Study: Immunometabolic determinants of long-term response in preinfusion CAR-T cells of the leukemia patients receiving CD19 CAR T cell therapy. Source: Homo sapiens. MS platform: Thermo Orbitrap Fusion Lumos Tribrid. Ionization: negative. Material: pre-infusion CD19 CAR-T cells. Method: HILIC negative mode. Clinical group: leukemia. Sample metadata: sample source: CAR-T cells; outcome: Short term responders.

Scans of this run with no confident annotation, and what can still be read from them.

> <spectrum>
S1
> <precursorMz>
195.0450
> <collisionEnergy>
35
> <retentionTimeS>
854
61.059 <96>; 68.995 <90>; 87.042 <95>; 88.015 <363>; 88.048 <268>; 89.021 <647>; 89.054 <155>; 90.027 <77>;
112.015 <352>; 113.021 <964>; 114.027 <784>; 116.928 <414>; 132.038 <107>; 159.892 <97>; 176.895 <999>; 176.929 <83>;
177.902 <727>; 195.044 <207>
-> Ion formula probably C5H11N2O4S-. This spectrum alone may not be enough to confirm it. Much of the strong signal is not assigned to this ion.

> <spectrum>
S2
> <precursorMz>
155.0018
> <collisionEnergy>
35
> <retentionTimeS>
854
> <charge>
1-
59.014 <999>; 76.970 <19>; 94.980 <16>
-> Ion formula probably C3H7O5S-. This spectrum alone may not be enough to confirm it.
Annotated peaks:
- 59.014: C2H3O2- loss of CH4O3S
Possible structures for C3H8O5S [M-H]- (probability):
- LLQ, O=S(=O)(O)CC(O)CO: 0.45
- 2,2-dihydroxypropane-1-sulfonic acid, CC(O)(O)CS(=O)(=O)O: 0.03
- something else: 0.52

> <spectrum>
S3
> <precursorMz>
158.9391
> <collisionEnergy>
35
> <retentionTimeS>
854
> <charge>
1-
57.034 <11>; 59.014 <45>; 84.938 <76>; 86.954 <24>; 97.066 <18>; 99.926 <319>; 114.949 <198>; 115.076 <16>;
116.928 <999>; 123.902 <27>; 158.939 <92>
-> Likely inorganic or metal-containing ion.

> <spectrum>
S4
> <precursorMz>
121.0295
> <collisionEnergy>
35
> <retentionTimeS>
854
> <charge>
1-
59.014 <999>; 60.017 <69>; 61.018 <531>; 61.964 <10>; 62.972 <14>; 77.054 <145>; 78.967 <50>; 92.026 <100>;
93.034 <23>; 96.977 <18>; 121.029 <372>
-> C7H5O2-; most likely C7H6O2 as [M-H]-. No structure assigned.

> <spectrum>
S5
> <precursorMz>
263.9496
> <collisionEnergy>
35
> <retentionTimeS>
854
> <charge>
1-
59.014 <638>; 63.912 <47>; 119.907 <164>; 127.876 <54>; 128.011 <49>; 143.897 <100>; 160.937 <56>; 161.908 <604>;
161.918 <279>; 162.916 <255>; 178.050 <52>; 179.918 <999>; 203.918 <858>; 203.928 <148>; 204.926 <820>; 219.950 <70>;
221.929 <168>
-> Likely inorganic or metal-containing ion.

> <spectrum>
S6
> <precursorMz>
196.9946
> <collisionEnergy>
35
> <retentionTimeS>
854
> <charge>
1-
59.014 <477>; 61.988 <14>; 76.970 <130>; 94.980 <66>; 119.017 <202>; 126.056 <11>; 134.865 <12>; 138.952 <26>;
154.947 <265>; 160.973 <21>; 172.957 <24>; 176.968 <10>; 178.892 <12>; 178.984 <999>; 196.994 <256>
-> Ranked ion formulas (unconfirmed): C5H9O4S2-, score 0.86. The first would be C5H10O4S2 as [M-H]-. Under C5H9O4S2-: peaks explained: 178.984 C5H7O3S2-, 154.947 C2H3O4S2-, 119.017 C4H7O2S-, 94.980 CH3O3S-, 76.970 CHO2S-, 59.014 C2H3O2-. Neutral losses: H2O to 178.984, C3H6 to 154.947.

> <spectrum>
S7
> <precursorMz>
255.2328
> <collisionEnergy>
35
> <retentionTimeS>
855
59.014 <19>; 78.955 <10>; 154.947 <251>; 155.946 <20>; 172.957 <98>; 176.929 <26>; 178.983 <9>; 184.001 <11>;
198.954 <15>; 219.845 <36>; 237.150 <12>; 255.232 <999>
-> Ion formula C16H31O2-; adduct and structure open.

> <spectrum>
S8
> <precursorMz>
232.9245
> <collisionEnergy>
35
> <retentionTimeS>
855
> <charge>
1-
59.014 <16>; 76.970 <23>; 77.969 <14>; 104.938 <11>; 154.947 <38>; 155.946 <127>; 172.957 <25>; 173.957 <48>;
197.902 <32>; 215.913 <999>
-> Likely inorganic or metal-containing ion.

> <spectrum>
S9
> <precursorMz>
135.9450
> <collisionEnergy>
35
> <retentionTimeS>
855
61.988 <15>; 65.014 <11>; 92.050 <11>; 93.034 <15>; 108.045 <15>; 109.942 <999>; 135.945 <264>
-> Likely inorganic or metal-containing ion.

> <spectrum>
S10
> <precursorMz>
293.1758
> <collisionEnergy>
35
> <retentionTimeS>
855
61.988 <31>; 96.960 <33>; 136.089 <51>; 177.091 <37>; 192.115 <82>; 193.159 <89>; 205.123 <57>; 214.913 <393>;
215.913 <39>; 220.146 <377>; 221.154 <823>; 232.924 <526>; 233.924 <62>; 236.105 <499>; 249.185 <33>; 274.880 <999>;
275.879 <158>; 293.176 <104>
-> C17H25O4-; most likely C17H26O4 as [M-H]-. No structure assigned. Much of the strong signal is not assigned to this ion. The spectrum may be mixed.

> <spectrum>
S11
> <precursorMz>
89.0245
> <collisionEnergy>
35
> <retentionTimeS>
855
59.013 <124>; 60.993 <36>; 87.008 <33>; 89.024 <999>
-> C3H5O3-; most likely C3H6O3 as [M-H]-. No structure assigned.
Annotated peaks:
- 59.013: C2H3O2- loss of CH2O
- 60.993: CHO3- loss of C2H4
- 89.024: precursor
Possible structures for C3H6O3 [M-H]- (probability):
- 3-hydroxypropionic acid, O=C(O)CCO: 0.49
- Dihydroxyacetone, O=C(CO)CO: 0.14
- oxetane-2,2-diol, OC1(O)CCO1: 0.03
- something else: 0.34

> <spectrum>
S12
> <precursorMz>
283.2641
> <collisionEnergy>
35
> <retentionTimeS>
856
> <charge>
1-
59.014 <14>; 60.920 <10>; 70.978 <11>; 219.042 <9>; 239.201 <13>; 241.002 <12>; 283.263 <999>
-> C18H35O2-; most likely C18H36O2 as [M-H]-. No structure assigned.

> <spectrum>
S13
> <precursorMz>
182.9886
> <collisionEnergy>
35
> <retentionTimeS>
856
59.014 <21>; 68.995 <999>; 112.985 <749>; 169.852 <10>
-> Ion formula C3HF6O2-; adduct and structure open. Class: Organooxygen compounds. This scan alone may not settle the call.
Annotated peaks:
- 68.995: CF3- loss of C2HF3O2
- 112.985: C2F3O2- loss of CHF3

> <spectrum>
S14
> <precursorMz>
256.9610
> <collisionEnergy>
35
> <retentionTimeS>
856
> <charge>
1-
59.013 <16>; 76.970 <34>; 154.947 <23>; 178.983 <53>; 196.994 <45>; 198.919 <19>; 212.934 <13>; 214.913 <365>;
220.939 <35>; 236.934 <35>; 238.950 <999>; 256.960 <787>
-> Likely inorganic or metal-containing ion.

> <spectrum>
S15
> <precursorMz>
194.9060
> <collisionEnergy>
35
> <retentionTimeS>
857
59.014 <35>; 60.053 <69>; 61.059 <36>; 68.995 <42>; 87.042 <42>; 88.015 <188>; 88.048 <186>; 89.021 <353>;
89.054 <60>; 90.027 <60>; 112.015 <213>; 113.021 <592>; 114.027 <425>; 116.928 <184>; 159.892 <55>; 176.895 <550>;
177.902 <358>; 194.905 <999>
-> Likely metal adduct ion. The spectrum may be mixed.

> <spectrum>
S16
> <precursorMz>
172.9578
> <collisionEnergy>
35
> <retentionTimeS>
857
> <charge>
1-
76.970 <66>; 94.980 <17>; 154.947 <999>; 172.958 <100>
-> Likely inorganic or metal-containing ion.

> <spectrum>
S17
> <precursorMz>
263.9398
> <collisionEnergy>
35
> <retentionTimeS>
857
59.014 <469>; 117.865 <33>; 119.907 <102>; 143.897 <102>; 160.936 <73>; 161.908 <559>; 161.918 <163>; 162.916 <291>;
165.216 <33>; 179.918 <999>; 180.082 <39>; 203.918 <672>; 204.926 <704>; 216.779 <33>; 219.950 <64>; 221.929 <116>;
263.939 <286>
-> Likely inorganic or metal-containing ion. The spectrum may be mixed.

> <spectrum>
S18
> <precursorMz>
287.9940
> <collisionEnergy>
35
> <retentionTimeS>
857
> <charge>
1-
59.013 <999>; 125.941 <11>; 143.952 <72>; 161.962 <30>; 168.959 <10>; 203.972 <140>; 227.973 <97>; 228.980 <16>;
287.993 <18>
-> Ranked ion formulas (unconfirmed): C8H8N3O5P2-, score 0.10. Low-mass fragments fit 59.013 C2H3O2-.

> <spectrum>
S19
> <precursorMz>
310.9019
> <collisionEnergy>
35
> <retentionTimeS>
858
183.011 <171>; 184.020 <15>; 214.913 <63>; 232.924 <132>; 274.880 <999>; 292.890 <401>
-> Neutral losses: H2O to 292.890, 2 H2O to 274.880.

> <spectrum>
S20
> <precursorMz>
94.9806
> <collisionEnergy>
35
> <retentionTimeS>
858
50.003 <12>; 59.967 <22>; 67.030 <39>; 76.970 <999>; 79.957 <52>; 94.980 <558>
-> Likely inorganic or metal-containing ion.

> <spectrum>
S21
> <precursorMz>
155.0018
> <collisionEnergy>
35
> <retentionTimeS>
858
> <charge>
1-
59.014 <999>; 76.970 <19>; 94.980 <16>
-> Ion formula probably C3H7O5S-. This spectrum alone may not be enough to confirm it.
Annotated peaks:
- 59.014: C2H3O2- loss of CH4O3S
Possible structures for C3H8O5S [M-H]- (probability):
- LLQ, O=S(=O)(O)CC(O)CO: 0.45
- 2,2-dihydroxypropane-1-sulfonic acid, CC(O)(O)CS(=O)(=O)O: 0.03
- something else: 0.52

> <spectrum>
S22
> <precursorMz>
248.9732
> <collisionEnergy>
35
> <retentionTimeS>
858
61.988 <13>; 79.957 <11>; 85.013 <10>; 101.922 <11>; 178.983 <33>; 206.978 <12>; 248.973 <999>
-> Likely inorganic or metal-containing ion.

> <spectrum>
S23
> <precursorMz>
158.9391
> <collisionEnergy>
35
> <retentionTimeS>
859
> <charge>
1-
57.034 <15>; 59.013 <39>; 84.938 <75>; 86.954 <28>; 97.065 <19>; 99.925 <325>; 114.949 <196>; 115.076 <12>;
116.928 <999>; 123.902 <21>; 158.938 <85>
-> Likely inorganic or metal-containing ion.

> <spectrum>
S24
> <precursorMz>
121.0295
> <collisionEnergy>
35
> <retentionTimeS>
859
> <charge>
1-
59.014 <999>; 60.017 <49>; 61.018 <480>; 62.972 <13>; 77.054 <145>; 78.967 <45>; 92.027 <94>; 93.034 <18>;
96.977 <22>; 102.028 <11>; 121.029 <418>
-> C7H5O2-; most likely C7H6O2 as [M-H]-. No structure assigned.

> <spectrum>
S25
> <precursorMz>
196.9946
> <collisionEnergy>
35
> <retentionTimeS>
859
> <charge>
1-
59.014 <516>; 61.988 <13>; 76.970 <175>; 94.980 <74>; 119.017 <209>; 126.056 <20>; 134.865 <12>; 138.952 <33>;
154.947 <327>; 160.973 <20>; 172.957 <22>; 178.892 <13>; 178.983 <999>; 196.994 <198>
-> Ranked ion formulas (unconfirmed): C5H9O4S2-, score 0.83. The first would be C5H10O4S2 as [M-H]-. Under C5H9O4S2-: peaks explained: 178.983 C5H7O3S2-, 154.947 C2H3O4S2-, 119.017 C4H7O2S-, 94.980 CH3O3S-, 76.970 CHO2S-, 59.014 C2H3O2-. Neutral losses: H2O to 178.983, C3H6 to 154.947.
